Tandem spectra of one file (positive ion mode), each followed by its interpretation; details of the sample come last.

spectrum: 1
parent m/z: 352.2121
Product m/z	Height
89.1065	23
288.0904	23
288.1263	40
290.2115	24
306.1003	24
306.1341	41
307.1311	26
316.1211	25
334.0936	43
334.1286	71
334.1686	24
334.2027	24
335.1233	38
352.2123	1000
Best ion formula, uncertain: C19H30NO5+. tR 3.2 min.

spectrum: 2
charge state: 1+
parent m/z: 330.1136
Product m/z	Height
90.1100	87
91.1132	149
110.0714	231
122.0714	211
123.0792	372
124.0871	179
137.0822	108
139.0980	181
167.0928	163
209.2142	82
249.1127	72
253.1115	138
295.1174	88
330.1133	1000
Fragments with one fitting formula: 139.0980 C6H11N4+, 137.0822 C6H9N4+, 124.0871 C6H10N3+, 122.0714 C6H8N3+, 110.0714 C5H8N3+. tR 3.3 min.

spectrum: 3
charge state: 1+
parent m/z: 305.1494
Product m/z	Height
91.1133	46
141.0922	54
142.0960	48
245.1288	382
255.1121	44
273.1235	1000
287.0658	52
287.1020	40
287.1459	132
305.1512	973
C16H21N2O4+; most likely C16H20N2O4 as [M+H]+. No structure assigned. This scan alone may not settle the call. (p = 0.83). tR 3.3 min.
Annotated peaks: m/z 245.1288 C14H17N2O2+ (C2H4O2 lost); m/z 255.1121 C15H15N2O2+ (CH6O2 lost); m/z 273.1235 C15H17N2O3+ (CH4O lost); m/z 305.1512 C16H21N2O4+ precursor
Candidates for C16H20N2O4 [M+H]+, with the chance of each: Tomaymycin, CC=C1CC2C(OC)Nc3cc(O)c(OC)cc3C(=O)N2C1, p=34%; other, p=66%

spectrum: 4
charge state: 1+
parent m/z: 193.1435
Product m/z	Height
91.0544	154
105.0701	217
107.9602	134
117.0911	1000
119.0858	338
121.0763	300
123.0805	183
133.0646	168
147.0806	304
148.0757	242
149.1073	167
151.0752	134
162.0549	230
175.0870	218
Fragments with one fitting formula: 149.1073 C9H13N2+, 121.0763 C7H9N2+, 117.0911 C6H13O2+. tR 3.3 min.

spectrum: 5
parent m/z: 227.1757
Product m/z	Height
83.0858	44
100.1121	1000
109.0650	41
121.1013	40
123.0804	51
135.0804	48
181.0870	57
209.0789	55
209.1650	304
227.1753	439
C12H23N2O2+; most likely C12H22N2O2 as [M+H]+. No structure assigned. (p = 0.78). tR 3.5 min.
Annotated peaks: m/z 83.0858 C6H11+; m/z 100.1121 C6H14N+; m/z 109.0650 C7H9O+; m/z 121.1013 C9H13+; m/z 123.0804 C8H11O+; m/z 135.0804 C9H11O+ (C3H12N2O lost); m/z 209.1650 C12H21N2O+ (H2O lost); m/z 227.1753 C12H23N2O2+ precursor
Candidates for C12H22N2O2 [M+H]+, with the chance of each: 1,8-diazacyclotetradecane-2,7-dione, O=C1CCCCC(=O)NCCCCCCN1, p=45%; other, p=55%

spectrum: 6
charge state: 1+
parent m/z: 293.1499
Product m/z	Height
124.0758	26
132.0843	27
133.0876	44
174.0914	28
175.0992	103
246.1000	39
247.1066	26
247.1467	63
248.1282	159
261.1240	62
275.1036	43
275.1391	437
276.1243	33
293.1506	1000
C15H21N2O4+; most likely C15H20N2O4 as [M+H]+. No structure assigned. (p = 0.73). tR 3.6 min.
Annotated peaks: m/z 124.0758 C7H10NO+; m/z 174.0914 C11H12NO+; m/z 175.0992 C11H13NO+•; m/z 248.1282 C14H18NO3+ (CH3NO lost); m/z 261.1240 C14H17N2O3+ (CH4O lost); m/z 275.1391 C15H19N2O3+ (H2O lost); m/z 293.1506 C15H21N2O4+ precursor
Candidates for C15H20N2O4 [M+H]+, with the chance of each: Bripiodionen, CC(C)C1OC(=C2C(=O)C(CC(N)=O)N=C2O)C=CC1C, p=6%; Epiderstatin, CC1CC(C)C(O)=NC1=CC(=O)CC1CC(=O)N=C(O)C1, p=5%; other, p=89%

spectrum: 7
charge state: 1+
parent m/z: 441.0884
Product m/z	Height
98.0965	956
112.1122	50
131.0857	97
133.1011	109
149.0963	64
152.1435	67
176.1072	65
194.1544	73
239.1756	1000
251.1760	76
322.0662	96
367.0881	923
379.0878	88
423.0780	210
Neutral losses: H2O to 423.0780, C2H2O3 to 367.0881. Fragments with one fitting formula: 152.1435 C10H18N+, 149.0963 C10H13O+, 133.1011 C10H13+, 131.0857 C10H11+, 112.1122 C7H14N+, 98.0965 C6H12N+. tR 3.6 min.

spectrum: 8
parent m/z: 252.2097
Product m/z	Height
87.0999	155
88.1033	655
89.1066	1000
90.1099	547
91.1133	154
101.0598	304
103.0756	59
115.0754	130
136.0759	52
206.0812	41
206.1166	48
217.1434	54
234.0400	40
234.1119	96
Not annotated. tR 3.7 min.

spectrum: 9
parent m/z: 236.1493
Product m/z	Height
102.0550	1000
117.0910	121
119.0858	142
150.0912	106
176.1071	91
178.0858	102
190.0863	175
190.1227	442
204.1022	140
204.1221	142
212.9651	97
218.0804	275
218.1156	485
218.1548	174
Best ion formula, uncertain: C10H22NO5+. May be an in-source fragment. (p = 0.82). tR 3.9 min.
Annotated peaks: m/z 102.0550 C4H8NO2+; m/z 117.0910 C6H13O2+; m/z 119.0858 C9H11+; m/z 150.0912 C9H12NO+ (CH10O4 lost)

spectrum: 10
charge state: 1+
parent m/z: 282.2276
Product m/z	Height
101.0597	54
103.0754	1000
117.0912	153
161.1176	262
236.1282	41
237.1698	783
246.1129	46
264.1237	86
C13H32NO5+; most likely C13H28O5 as [M+NH4]+. No structure assigned. (p = 0.74). tR 4.0 min.
Annotated peaks: m/z 101.0597 C5H9O2+; m/z 103.0754 C5H11O2+; m/z 117.0912 C6H13O2+; m/z 237.1698 C11H25O5+ (C2H7N lost)

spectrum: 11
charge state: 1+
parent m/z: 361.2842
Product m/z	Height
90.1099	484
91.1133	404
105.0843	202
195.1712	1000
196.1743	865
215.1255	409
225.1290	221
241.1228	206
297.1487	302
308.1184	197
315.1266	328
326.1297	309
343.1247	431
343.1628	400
No annotation. tR 4.0 min.

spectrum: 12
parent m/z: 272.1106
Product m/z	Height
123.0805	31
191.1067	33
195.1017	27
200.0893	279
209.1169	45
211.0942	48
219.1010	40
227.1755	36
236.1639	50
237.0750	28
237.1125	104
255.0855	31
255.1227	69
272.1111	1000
Best ion formula, uncertain: C10H19NNaO6+. tR 4.0 min.

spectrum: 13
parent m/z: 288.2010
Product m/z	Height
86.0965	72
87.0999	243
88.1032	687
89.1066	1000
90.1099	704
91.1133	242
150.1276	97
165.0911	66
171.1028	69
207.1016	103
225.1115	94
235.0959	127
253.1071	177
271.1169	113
Fragments with one fitting formula: 86.0965 C5H12N+. tR 4.1 min.

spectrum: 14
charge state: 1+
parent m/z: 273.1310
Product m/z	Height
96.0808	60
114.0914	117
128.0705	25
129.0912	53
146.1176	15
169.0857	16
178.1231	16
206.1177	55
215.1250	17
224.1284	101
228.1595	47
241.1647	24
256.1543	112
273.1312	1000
Best ion formula, uncertain: C11H22NaO6+. Another ion of the same compound would help confirm this. tR 4.2 min.

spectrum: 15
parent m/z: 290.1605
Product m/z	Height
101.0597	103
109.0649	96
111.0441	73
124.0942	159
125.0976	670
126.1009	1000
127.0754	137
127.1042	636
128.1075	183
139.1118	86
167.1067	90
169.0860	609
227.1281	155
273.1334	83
Composition C13H24NO6+; not identified further. This scan alone may not settle the call. tR 4.2 min.

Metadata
Source given for the study: environmental samples
Mass spectrometer: Q Exactive
Study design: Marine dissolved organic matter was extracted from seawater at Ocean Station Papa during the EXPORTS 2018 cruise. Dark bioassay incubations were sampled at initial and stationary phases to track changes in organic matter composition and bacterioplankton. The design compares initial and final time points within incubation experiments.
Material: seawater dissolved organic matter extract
Setting: dark incubation experiment
Extract: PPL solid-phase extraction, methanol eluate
Time: initial
Data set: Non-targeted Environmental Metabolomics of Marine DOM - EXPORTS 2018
